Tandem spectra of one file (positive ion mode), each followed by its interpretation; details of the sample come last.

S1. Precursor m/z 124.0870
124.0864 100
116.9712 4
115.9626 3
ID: Best ion formula, uncertain: C6H10N3+. Retention time: 631 s.

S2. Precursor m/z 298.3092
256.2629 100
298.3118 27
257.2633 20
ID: Ion C19H40NO+, likely [M+H]+ of C19H39NO; structure open. Class: Fatty Acyls. This scan alone may not settle the call. Confidence 0.92. Retention time: 645 s.
Peak formulas, by exact mass: 298.3118 precursor | 256.2629 C16H34NO+ (C3H6 lost)
Ranked candidates for C19H39NO [M+H]+: Palmitoylisopropylamide, CCCCCCCCCCCCCCCC(=O)NC(C)C (30%) | Hexadecanoic acid propylamide, CCCCCCCCCCCCCCCC(=O)NCCC (3%) | something else (67%)

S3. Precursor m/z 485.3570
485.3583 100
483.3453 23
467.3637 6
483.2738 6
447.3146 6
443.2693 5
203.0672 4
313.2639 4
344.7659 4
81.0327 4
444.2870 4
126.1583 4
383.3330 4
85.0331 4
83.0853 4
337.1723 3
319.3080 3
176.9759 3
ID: Best ion formula, uncertain: C29H50NaO4+. This ion alone may not settle the call. Retention time: 648 s.

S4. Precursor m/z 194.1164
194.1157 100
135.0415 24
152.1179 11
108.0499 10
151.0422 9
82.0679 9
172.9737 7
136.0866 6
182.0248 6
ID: Best ion formula, uncertain: C11H16NO2+. Retention time: 641 s.

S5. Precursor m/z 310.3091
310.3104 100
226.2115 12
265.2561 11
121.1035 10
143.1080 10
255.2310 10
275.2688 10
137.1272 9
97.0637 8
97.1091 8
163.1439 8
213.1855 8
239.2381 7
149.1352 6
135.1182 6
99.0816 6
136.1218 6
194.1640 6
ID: Best ion formula, uncertain: C20H40NO+. Retention time: 633 s.

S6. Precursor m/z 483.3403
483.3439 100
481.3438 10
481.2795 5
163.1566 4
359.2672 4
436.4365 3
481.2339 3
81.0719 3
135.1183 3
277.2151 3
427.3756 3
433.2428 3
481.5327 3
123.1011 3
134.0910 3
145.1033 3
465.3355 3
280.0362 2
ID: Best ion formula, uncertain: C29H48NaO4+. This ion alone may not settle the call. Retention time: 642 s.

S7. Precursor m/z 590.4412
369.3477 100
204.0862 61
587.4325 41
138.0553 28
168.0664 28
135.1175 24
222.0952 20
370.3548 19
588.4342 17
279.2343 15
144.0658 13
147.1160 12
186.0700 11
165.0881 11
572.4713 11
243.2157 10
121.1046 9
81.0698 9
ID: Best ion formula, uncertain: C35H60NO6+. Confidence 0.54. Retention time: 644 s.
Peak formulas, by exact mass: 369.3477 C27H45+ | 222.0952 C8H16NO6+ | 204.0862 C8H14NO5+ | 147.1160 C11H15+ | 144.0658 C6H10NO3+ | 138.0553 C7H8NO2+ | 135.1175 C10H15+ | 81.0698 C6H9+
Ranked candidates for C35H59NO6 [M+H]+: CC(=O)NC1C(OC2CCC3(C)C(=CCC4C3CCC3(C)C(C(C)CCCC(C)C)CCC43)C2)OC(CO)C(O)C1O (20%) | CC(=O)NC1C(OC2CCC3(C)C(C=CC4C3CCC3(C)C(C(C)CCCC(C)C)CCC43)C2)OC(CO)C(O)C1O (11%) | something else (69%)

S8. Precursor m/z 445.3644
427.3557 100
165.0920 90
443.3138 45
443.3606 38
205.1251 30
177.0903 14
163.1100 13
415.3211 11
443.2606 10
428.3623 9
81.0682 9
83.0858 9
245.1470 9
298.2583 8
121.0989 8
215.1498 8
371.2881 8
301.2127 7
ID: Best ion formula, uncertain: C29H49O3+. Retention time: 629 s.

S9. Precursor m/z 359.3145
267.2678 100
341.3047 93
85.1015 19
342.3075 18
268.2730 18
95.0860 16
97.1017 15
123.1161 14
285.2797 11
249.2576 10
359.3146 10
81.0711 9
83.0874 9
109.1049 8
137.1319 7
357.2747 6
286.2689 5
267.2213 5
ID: Probably MG 18:0, C21H42O4, as [M+H]+. Confidence 0.76. Retention time: 633 s.
Peak formulas, by exact mass: 359.3146 precursor | 341.3047 C21H41O3+ (H2O lost) | 285.2797 C18H37O2+ (C3H6O2 lost) | 267.2678 C18H35O+ (C3H8O3 lost) | 249.2576 C18H33+ (C3H10O4 lost) | 137.1319 C10H17+ | 123.1161 C9H15+ | 97.1017 C7H13+ | 95.0860 C7H11+ | 85.1015 C6H13+

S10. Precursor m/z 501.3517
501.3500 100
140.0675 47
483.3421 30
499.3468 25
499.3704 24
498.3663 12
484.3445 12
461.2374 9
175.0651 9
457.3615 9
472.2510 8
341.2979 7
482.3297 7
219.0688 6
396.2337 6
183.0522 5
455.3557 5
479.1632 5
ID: Losses from the precursor: H2O to 483.3421, CO2 to 457.3615. Retention time: 636 s.

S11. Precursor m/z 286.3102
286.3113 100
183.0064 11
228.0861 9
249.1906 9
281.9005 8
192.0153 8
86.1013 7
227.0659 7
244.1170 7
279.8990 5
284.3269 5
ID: Best ion formula, uncertain: C18H40NO+. This scan alone may not settle the call. Retention time: 649 s.

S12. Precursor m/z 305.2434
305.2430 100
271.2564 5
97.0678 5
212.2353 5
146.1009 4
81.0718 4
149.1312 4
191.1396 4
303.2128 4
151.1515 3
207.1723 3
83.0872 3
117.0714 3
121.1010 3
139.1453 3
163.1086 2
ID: Ion formula C18H34NaO2+; adduct and structure open. This ion alone may not settle the call. Retention time: 629 s.

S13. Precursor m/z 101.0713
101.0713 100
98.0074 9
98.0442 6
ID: Ion formula C4H9N2O+; adduct and structure open. This scan alone may not settle the call. Retention time: 638 s.

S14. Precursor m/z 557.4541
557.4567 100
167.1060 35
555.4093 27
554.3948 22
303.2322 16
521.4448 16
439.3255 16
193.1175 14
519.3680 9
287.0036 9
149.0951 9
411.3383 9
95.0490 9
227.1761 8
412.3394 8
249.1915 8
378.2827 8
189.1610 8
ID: Best ion formula, uncertain: C36H61O4+. This scan alone may not settle the call. Retention time: 647 s.

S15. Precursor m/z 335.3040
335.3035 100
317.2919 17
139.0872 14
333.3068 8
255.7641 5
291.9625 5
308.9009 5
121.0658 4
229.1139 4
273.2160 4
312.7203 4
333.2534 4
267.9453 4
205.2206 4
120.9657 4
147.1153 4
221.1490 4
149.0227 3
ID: Best ion formula, uncertain: C21H39N2O+. This scan alone may not settle the call. Retention time: 645 s.

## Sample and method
Source: Mus musculus
Acquired on: maXis
Treatment: high-fat diet
Time: 5 months
Extract: ethanol-water (9:1)
Material: feces
Strain: FVB
Method: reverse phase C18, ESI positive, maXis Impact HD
Antibiotics: none
Health: FVB, NASH driven HCC, no IgA
Genotype: Iga knockout
Project: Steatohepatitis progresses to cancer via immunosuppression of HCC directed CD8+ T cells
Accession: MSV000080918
